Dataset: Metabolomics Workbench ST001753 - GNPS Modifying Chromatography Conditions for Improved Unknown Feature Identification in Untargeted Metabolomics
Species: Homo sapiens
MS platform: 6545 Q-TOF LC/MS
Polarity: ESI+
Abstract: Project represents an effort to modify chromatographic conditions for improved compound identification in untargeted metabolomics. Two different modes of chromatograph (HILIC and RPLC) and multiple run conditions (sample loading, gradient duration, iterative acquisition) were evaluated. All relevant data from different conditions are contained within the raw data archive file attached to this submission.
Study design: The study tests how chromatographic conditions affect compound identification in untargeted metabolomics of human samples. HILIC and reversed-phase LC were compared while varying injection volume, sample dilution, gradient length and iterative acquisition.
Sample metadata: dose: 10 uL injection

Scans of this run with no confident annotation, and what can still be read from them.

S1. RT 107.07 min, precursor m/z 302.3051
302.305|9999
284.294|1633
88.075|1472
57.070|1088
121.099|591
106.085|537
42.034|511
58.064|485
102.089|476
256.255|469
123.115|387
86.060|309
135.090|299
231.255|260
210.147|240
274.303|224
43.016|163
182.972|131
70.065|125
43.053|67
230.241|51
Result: The ion is C18H40NO2+.
Assigned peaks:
- 302.305 = C18H40NO2+ precursor
- 284.294 = C18H38NO+
- 106.085 = C4H12NO2+
- 88.075 = C4H10NO+
- 86.060 = C4H8NO+
- 70.065 = C4H8N+
- 58.064 = C3H8N+
- 57.070 = C4H9+
- 42.034 = C2H4N+
Ranked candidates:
- stearic acid, CCCCCCCCCCCCCCCCCC(=O)O as [M+NH4]+: 30%
- 2,2'-(Tetradecylimino)diethanol, CCCCCCCCCCCCCCN(CCO)CCO as [M+H]+: 24%
- other: 46%

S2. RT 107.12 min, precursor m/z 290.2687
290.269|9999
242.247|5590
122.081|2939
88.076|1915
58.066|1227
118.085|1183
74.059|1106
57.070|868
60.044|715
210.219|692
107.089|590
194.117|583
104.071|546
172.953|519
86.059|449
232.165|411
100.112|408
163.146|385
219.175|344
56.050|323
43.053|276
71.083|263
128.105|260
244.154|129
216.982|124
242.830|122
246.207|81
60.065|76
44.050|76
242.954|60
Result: Tentative composition C16H36NO3+.
Assigned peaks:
- 290.269 = C16H36NO3+ precursor
- 242.247 = C15H32NO+
- 122.081 = C4H12NO3+
- 118.085 = C5H12NO2+
- 104.071 = C4H10NO2+
- 100.112 = C6H14N+
- 88.076 = C4H10NO+
- 86.059 = C4H8NO+
- 60.044 = C2H6NO+
- 58.066 = C3H8N+
- 57.070 = C4H9+
- 56.050 = C3H6N+

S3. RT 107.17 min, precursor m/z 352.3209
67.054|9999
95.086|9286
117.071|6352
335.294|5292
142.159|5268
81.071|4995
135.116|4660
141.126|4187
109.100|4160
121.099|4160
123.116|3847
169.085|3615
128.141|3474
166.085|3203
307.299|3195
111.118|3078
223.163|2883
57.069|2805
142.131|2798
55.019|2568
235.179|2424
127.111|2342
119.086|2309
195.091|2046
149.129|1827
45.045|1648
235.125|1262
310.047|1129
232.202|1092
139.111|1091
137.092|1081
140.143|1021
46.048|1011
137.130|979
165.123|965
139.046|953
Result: The ion is C22H42NO2+.

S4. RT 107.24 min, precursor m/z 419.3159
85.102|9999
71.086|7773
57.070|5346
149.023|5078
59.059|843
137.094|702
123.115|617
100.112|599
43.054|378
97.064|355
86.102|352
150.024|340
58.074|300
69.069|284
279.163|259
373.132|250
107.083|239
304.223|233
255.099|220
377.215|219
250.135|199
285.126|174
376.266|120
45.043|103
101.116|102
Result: Ranked ion formulas (unconfirmed): C26H43O4+, score 0.82. The first would be C26H42O4 as [M+H]+. Under C26H43O4+: assigned ions: 149.023 C8H5O3+, 85.102 C6H13+, 71.086 C5H11+, 57.070 C4H9+. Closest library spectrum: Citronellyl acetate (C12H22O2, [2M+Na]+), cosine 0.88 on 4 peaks; too weak to name it.

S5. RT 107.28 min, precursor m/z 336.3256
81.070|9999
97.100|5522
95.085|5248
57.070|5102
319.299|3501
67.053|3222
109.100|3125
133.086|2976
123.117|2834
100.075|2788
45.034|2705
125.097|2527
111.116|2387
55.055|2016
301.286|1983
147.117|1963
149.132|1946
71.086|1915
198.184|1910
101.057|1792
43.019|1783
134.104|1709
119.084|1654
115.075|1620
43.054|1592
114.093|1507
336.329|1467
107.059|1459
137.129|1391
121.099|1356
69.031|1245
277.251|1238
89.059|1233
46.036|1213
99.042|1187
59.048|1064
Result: Tentatively the lipid FA 22:2 amide (C22H41NO, [M+H]+).
Assigned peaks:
- 336.329 = C22H42NO+ precursor
- 319.299 = C22H39O+
- 277.251 = C19H33O+
- 149.132 = C11H17+
- 147.117 = C11H15+
- 123.117 = C9H15+
- 111.116 = C8H15+
- 109.100 = C8H13+
- 100.075 = C5H10NO+
- 97.100 = C7H13+
- 95.085 = C7H11+
- 81.070 = C6H9+
- 71.086 = C5H11+
- 59.048 = C3H7O+
- 57.070 = C4H9+
- 55.055 = C4H7+
- 45.034 = C2H5O+
- 43.054 = C3H7+

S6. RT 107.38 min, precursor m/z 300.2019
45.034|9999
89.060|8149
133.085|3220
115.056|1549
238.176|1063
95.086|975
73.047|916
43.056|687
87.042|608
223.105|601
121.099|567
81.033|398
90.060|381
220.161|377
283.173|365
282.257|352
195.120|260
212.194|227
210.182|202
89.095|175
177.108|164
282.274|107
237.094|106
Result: [M+NH4]+ of C12H26O7, probably Hexaethylene glycol, OCCOCCOCCOCCOCCOCCO.
Assigned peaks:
- 133.085 = C6H13O3+
- 95.086 = C7H11+
- 89.060 = C4H9O2+
- 45.034 = C2H5O+
Ranked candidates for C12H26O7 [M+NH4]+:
- Hexaethylene glycol, OCCOCCOCCOCCOCCOCCO: 88%
- other: 12%

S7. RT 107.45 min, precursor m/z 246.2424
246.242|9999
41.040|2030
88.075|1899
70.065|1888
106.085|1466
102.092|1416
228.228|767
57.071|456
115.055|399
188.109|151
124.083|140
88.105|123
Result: The ion is C14H32NO2+. This scan alone may not settle the call.
Assigned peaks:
- 246.242 = C14H32NO2+ precursor
- 102.092 = C5H12NO+
- 88.075 = C4H10NO+
- 70.065 = C4H8N+
- 41.040 = C3H5+
Ranked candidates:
- Myristic acid, CCCCCCCCCCCCCC(=O)O as [M+NH4]+: 30%
- 2-[decyl(2-hydroxyethyl)amino]ethanol, CCCCCCCCCCN(CCO)CCO as [M+H]+: 26%
- other: 44%

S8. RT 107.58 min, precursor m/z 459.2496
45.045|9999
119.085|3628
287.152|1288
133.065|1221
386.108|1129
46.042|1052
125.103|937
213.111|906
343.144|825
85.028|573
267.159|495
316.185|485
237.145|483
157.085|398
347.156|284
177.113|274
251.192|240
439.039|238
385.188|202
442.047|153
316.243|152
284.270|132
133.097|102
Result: Fragments with one fitting formula: 119.085 C9H11+, 85.028 C4H5O2+.

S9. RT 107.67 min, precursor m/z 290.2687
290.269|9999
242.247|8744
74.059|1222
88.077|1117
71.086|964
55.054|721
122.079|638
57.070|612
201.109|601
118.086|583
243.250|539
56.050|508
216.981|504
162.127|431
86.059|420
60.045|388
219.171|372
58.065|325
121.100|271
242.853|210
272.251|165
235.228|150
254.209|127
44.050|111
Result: Tentatively N,N-bis(2-hydroxyethyl)dodecan-1-amine oxide, CCCCCCCCCCCC[N+]([O-])(CCO)CCO or a related isomer (C16H35NO3, [M+H]+).
Assigned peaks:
- 290.269 = C16H36NO3+ precursor
- 242.247 = C15H32NO+
- 118.086 = C5H12NO2+
- 74.059 = C3H8NO+
- 71.086 = C5H11+
- 60.045 = C2H6NO+
- 57.070 = C4H9+
- 56.050 = C3H6N+
- 55.054 = C4H7+
Ranked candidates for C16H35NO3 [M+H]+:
- N,N-bis(2-hydroxyethyl)dodecan-1-amine oxide, CCCCCCCCCCCC[N+]([O-])(CCO)CCO: 30%
- other: 70%

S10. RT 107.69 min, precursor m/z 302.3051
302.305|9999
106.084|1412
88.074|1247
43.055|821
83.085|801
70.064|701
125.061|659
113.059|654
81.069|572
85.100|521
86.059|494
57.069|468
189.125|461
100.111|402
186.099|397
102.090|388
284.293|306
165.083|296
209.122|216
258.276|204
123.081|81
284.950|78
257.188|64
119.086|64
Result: Ion C18H40NO2+, likely [M+H]+ of C18H39NO2; structure open.

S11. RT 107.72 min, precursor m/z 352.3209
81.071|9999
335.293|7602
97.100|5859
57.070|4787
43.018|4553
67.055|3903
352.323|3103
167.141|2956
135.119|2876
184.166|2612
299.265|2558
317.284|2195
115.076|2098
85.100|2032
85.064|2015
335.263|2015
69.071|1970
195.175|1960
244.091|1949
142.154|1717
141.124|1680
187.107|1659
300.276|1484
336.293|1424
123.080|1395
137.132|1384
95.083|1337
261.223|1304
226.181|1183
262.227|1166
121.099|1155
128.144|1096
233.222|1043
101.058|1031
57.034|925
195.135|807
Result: Tentative composition C22H42NO2+.
Assigned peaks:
- 352.323 = C22H42NO2+ precursor
- 335.293 = C22H39O2+
- 317.284 = C22H37O+
- 226.181 = C13H24NO2+
- 195.175 = C13H23O+
- 137.132 = C10H17+
- 128.144 = C8H18N+
- 123.080 = C8H11O+
- 115.076 = C6H11O2+
- 97.100 = C7H13+
- 85.064 = C5H9O+
- 81.071 = C6H9+
- 69.071 = C5H9+
- 67.055 = C5H7+
- 57.070 = C4H9+
- 57.034 = C3H5O+
- 43.018 = C2H3O+

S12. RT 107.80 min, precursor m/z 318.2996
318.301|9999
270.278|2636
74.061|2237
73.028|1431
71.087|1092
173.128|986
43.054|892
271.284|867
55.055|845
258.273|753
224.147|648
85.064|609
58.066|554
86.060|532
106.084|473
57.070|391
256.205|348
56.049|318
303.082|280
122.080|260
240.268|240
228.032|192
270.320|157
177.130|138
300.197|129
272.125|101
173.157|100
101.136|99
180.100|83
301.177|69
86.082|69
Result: Tentative composition C18H40NO3+.
Assigned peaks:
- 318.301 = C18H40NO3+ precursor
- 270.278 = C17H36NO+
- 240.268 = C16H34N+
- 86.060 = C4H8NO+
- 85.064 = C5H9O+
- 74.061 = C3H8NO+
- 73.028 = C3H5O2+
- 57.070 = C4H9+
- 56.049 = C3H6N+
- 55.055 = C4H7+
- 43.054 = C3H7+

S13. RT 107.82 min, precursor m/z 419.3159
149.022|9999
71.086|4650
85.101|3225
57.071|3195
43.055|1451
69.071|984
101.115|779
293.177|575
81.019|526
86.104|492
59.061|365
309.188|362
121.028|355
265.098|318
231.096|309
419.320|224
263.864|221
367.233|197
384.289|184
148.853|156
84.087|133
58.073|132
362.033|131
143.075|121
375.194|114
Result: The ion is C26H43O4+. This scan alone may not settle the call.

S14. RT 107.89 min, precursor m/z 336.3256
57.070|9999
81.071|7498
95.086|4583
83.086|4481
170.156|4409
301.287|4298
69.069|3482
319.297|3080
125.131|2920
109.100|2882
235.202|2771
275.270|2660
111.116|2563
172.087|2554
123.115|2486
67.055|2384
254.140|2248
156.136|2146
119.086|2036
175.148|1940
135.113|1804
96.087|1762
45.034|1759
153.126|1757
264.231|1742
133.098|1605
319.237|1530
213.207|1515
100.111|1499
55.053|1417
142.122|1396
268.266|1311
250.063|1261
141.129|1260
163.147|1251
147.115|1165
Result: Tentatively the lipid FA 22:2 amide (C22H41NO, [M+H]+).
Assigned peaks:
- 301.287 = C22H37+
- 264.231 = C17H30NO+
- 175.148 = C13H19+
- 153.126 = C10H17O+
- 142.122 = C8H16NO+
- 125.131 = C9H17+
- 111.116 = C8H15+
- 95.086 = C7H11+
- 83.086 = C6H11+
- 81.071 = C6H9+
- 69.069 = C5H9+
- 67.055 = C5H7+
- 57.070 = C4H9+
- 45.034 = C2H5O+

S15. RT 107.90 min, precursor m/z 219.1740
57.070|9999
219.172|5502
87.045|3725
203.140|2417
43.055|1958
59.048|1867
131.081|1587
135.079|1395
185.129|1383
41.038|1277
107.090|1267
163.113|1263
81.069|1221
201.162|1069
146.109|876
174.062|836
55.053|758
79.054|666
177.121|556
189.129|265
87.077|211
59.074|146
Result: Neutral losses: H2O to 201.162. Fragments with one fitting formula: 81.069 C6H9+, 79.054 C6H7+, 59.048 C3H7O+, 57.070 C4H9+, 41.038 C3H5+.

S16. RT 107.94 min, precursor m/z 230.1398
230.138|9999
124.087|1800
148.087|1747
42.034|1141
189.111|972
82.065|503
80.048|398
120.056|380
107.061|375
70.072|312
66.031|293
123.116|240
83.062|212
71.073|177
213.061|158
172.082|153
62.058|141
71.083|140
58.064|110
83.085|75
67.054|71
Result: Fragments with one fitting formula: 148.087 C8H10N3+, 124.087 C6H10N3+, 123.116 C9H15+, 82.065 C5H8N+, 42.034 C2H4N+. Ranked ion formulas (unconfirmed): C12H16N5+, score 0.43.
